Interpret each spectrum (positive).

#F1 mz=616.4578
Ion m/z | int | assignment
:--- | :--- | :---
90.0538 | 21 | 
95.0865 | 22 | C7H11+
109.0962 | 12 | 
121.1018 | 29 | C9H13+
123.1167 | 18 | C9H15+
133.0784 | 10 | 
133.0990 | 18 | 
135.1152 | 19 | 
147.1169 | 26 | C11H15+
149.1331 | 10 | C11H17+
157.1053 | 10 | 
161.1335 | 11 | C12H17+
163.1491 | 24 | C12H19+
173.1354 | 21 | 
177.1628 | 21 | 
213.1616 | 12 | 
217.1912 | 17 | 
219.1370 | 14 | C14H19O2+
238.1458 | 53 | 
247.1649 | 10 | 
282.1711 | 10 | C15H24NO4+
285.2566 | 9 | C21H33+
308.1776 | 10 | C21H24O2+•
456.3270 | 11 | 
458.3329 | 19 | 
476.3378 | 9 | C28H46NO5+
562.4337 | 29 | 
563.4333 | 10 | 
580.4379 | 100 | C37H58NO4+ loss of 2 H2O
581.4443 | 37 | 
598.4451 | 16 | C37H60NO5+ loss of H2O
599.4544 | 12 | C37H61NO5+•
613.4105 | 13 | 
614.3888 | 11 | 
614.4799 | 11 | 
614.5098 | 9 | 
Assignment: Best ion formula, uncertain: C37H62NO6+. RT = 7.0 min

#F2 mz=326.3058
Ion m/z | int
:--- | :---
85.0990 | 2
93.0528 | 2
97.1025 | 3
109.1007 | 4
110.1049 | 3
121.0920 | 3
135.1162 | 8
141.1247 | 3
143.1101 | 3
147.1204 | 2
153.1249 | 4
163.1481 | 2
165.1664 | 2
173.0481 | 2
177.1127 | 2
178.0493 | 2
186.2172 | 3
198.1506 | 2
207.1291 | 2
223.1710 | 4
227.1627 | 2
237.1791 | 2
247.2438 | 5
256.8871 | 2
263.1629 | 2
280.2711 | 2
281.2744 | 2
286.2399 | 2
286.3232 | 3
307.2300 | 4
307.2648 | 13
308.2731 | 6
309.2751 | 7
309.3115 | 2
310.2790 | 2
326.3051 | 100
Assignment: Best ion formula, uncertain: C20H40NO2+. RT = 6.8 min

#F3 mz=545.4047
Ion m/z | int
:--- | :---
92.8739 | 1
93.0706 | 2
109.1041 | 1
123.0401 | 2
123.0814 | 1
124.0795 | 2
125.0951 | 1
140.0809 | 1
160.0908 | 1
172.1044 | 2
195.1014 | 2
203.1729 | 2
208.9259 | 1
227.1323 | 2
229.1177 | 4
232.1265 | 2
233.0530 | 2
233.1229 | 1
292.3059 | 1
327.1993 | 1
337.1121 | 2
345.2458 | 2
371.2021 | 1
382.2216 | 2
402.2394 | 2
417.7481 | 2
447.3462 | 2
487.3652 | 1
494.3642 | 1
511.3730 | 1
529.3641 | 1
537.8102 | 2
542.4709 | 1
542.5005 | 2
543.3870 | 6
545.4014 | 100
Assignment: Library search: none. Formula: undetermined. Low-mass fragments fit 123.0814 C8H11O+, 93.0706 C7H9+. RT = 6.9 min

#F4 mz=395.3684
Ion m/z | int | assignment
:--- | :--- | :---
81.0697 | 11 | C6H9+
83.0853 | 4 | C6H11+
85.0994 | 4 | 
93.0699 | 3 | C7H9+
95.0845 | 5 | 
99.1193 | 2 | 
107.0862 | 3 | C8H11+
109.1011 | 3 | C8H13+
111.1162 | 4 | C8H15+
117.0709 | 3 | C9H9+
123.1166 | 3 | C9H15+
131.0876 | 5 | 
133.0998 | 7 | 
145.1016 | 18 | C11H13+
146.1052 | 3 | 
147.1161 | 8 | C11H15+
149.1351 | 3 | 
157.1010 | 10 | C12H13+
159.1163 | 16 | C12H15+
165.1624 | 3 | 
173.1335 | 4 | C13H17+
185.1346 | 3 | 
195.1242 | 2 | 
199.1466 | 3 | 
201.1602 | 3 | 
213.1646 | 3 | C16H21+
227.1813 | 3 | 
241.1943 | 6 | C18H25+
247.2397 | 3 | 
248.2465 | 2 | 
255.2122 | 6 | C19H27+
275.2729 | 5 | C20H35+
289.2915 | 3 | 
327.3056 | 3 | C24H39+ loss of C5H8
377.3206 | 4 | 
395.3671 | 100 | C29H47+ precursor
Assignment: Best ion formula, uncertain: C29H47+. Likely class: Steroids and steroid derivatives. RT = 7.0 min.
Candidates, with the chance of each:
- Ikshusterol, CCC(CCC(C)C1CCC2C3C(O)C=C4CC(O)CCC4(C)C3CCC12C)C(C)C as [M+H-2H2O]+: 19%
- Stigmast-4-ene-3,6-diol, CCC(CCC(C)C1CCC2C3CC(O)C4=CC(O)CCC4(C)C3CCC12C)C(C)C as [M+H-2H2O]+: 4%
- CCC(CCC(C)C1CCC2C3C=CC4=CC=CCC4(C)C3CCC12C)C(C)C as [M+H]+: 4%
- something else: 73%

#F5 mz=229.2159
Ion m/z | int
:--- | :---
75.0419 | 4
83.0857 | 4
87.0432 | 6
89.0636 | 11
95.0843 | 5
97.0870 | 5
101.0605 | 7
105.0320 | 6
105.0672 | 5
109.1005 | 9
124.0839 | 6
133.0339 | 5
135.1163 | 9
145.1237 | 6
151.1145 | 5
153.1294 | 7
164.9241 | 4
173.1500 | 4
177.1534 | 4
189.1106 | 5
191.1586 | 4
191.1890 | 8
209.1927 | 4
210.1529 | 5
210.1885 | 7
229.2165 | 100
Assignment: Best ion formula, uncertain: C14H29O2+. RT = 6.9 min

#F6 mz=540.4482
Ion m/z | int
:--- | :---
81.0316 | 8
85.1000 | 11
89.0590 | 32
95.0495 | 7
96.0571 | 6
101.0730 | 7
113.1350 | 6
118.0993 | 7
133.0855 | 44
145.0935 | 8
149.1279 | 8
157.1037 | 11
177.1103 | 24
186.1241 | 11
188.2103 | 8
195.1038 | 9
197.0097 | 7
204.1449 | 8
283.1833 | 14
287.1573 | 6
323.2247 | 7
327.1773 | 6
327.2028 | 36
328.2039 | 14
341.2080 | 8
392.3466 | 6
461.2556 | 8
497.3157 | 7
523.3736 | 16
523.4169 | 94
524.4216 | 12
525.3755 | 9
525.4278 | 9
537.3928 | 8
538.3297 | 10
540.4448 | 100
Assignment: Best ion formula, uncertain: C28H62NO8+. A better scan would help confirm this. RT = 7.0 min

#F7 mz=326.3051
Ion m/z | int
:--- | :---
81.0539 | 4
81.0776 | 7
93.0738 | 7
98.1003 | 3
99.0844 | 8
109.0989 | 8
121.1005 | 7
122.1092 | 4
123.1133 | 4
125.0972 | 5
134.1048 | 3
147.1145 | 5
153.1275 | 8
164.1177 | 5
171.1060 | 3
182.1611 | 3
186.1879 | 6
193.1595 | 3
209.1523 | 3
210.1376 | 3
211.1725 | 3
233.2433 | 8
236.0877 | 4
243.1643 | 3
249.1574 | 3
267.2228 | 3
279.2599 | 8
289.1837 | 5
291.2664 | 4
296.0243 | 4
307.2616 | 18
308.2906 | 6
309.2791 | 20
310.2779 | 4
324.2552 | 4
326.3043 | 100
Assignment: Ion formula C20H40NO2+; adduct and structure open. RT = 6.9 min

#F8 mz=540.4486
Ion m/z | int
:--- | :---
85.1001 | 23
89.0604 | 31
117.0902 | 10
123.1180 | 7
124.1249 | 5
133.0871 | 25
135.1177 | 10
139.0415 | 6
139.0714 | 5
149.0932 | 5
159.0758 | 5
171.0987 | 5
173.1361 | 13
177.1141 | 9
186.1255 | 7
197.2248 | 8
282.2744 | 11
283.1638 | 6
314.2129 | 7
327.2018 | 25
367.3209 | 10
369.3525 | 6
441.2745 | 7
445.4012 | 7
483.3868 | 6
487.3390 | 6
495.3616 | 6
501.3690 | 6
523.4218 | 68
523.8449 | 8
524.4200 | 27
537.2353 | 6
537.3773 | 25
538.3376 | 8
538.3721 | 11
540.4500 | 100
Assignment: Best ion formula, uncertain: C28H62NO8+. A better scan would help confirm this. RT = 7.0 min

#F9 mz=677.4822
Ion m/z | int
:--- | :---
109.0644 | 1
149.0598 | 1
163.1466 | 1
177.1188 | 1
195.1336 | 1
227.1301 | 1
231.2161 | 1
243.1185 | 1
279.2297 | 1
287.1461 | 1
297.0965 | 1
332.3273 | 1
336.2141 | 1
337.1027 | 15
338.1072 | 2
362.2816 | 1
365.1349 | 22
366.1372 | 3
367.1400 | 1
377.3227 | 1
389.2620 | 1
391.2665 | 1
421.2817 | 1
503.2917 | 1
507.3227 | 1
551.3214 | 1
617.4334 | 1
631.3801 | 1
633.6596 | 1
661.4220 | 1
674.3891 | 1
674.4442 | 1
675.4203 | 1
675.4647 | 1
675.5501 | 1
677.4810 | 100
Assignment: Best ion formula, uncertain: C34H70NaO11+. This ion alone may not settle the call. RT = 6.9 min

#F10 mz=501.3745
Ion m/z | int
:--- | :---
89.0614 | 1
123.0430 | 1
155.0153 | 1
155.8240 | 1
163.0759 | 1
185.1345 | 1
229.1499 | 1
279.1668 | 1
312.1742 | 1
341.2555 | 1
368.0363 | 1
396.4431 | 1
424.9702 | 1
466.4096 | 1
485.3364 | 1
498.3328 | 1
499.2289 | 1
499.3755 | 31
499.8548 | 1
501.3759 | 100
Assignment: Best ion formula, uncertain: C26H54NaO7+. This ion alone may not settle the call. RT = 7.0 min

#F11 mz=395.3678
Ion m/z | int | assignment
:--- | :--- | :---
81.0695 | 8 | C6H9+
83.0869 | 2 | 
85.1007 | 3 | C6H13+
95.0852 | 4 | C7H11+
97.1002 | 4 | 
105.0701 | 2 | C8H9+
107.0852 | 2 | C8H11+
109.1008 | 2 | C8H13+
111.1150 | 2 | 
117.0693 | 2 | C9H9+
119.0865 | 2 | C9H11+
121.0989 | 2 | 
123.1171 | 2 | C9H15+
125.1328 | 2 | C9H17+
131.0856 | 4 | C10H11+
133.1006 | 11 | C10H13+
145.1013 | 14 | C11H13+
147.1162 | 8 | C11H15+
157.0999 | 3 | 
159.1165 | 13 | C12H15+
161.1310 | 2 | 
173.1326 | 4 | C13H17+
185.1323 | 2 | C14H17+
187.1467 | 2 | 
195.1217 | 2 | 
199.1485 | 3 | C15H19+
213.1646 | 3 | C16H21+
215.1809 | 2 | 
227.1779 | 1 | 
241.1957 | 3 | C18H25+
247.2441 | 1 | 
255.2122 | 3 | C19H27+
275.2726 | 4 | C20H35+
377.3273 | 5 | 
378.3347 | 2 | 
395.3683 | 100 | C29H47+ precursor
Assignment: Best ion formula, uncertain: C29H47+. Likely class: Steroids and steroid derivatives. RT = 7.0 min.
Candidates, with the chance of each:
- Ikshusterol, CCC(CCC(C)C1CCC2C3C(O)C=C4CC(O)CCC4(C)C3CCC12C)C(C)C as [M+H-2H2O]+: 19%
- Stigmast-4-ene-3,6-diol, CCC(CCC(C)C1CCC2C3CC(O)C4=CC(O)CCC4(C)C3CCC12C)C(C)C as [M+H-2H2O]+: 4%
- CCC(CCC(C)C1CCC2C3C=CC4=CC=CCC4(C)C3CCC12C)C(C)C as [M+H]+: 4%
- something else: 73%

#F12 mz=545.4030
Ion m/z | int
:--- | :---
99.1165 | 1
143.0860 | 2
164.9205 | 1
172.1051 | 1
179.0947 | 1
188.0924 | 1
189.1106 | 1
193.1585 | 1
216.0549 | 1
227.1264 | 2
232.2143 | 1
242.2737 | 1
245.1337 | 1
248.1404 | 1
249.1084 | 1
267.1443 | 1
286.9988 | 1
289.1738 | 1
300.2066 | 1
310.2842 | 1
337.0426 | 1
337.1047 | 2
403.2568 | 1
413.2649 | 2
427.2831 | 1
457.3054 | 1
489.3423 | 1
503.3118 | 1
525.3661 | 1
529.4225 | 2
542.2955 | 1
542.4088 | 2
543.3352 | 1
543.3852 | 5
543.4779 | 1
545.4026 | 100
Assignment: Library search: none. Formula: undetermined. Mass differences fit C4H8 to 489.3423. Low-mass fragments fit 143.0860 C11H11+, 99.1165 C7H15+. RT = 6.9 min

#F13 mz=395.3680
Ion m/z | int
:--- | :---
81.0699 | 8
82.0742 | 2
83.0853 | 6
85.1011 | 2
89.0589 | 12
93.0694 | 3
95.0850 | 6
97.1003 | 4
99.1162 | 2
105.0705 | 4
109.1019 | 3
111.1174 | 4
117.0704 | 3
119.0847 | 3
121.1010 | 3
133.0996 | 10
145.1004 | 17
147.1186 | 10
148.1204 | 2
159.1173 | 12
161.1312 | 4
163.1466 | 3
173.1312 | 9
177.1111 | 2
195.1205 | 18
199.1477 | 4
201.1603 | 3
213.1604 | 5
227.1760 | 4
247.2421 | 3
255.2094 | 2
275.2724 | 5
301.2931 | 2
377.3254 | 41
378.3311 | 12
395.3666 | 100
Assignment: Best ion formula, uncertain: C29H47+. A better scan would help confirm this. RT = 6.9 min

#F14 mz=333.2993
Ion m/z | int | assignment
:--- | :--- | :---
85.1013 | 11 | C6H13+
87.0434 | 3 | 
88.9779 | 2 | 
89.0602 | 58 | 
90.0620 | 5 | 
91.0543 | 5 | C7H7+
92.8851 | 2 | 
93.0705 | 2 | 
98.9400 | 3 | 
99.1184 | 2 | 
105.0315 | 3 | 
107.0698 | 11 | C4H11O3+
113.1317 | 4 | 
123.1302 | 4 | 
125.1308 | 2 | 
127.1450 | 2 | 
131.0722 | 2 | 
133.0864 | 26 | 
141.1630 | 2 | 
148.9813 | 3 | 
149.0578 | 39 | 
150.0622 | 5 | 
151.0965 | 100 | C6H15O4+
152.1051 | 5 | 
157.9865 | 2 | 
163.0778 | 2 | 
173.0083 | 2 | 
174.1234 | 2 | 
184.2158 | 2 | 
204.1082 | 2 | 
236.2397 | 3 | 
277.2123 | 2 | 
307.2485 | 3 | 
315.2752 | 3 | 
331.1817 | 2 | 
333.3015 | 11 | C19H41O4+ precursor
Assignment: Tentatively 2-[2-(2-tridecoxyethoxy)ethoxy]ethanol, CCCCCCCCCCCCCOCCOCCOCCO or a related isomer (C19H40O4, [M+H]+). Likely class: Organooxygen compounds. RT = 6.8 min.
Candidates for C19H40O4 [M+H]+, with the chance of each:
- 2-[2-(2-tridecoxyethoxy)ethoxy]ethanol, CCCCCCCCCCCCCOCCOCCOCCO: 41%
- something else: 59%

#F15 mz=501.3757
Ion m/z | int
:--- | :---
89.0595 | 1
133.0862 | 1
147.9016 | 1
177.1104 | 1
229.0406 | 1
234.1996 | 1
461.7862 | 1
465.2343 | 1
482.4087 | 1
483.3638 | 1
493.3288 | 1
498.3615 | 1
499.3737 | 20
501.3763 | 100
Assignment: Best ion formula, uncertain: C26H54NaO7+. This ion alone may not settle the call. RT = 7.0 min

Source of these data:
Sample origin: Homo sapiens
Mass spectrometer: maXis
Material: feces
Dataset: Danone fermentation study
Keywords: fecal, fermentation, fermented foods
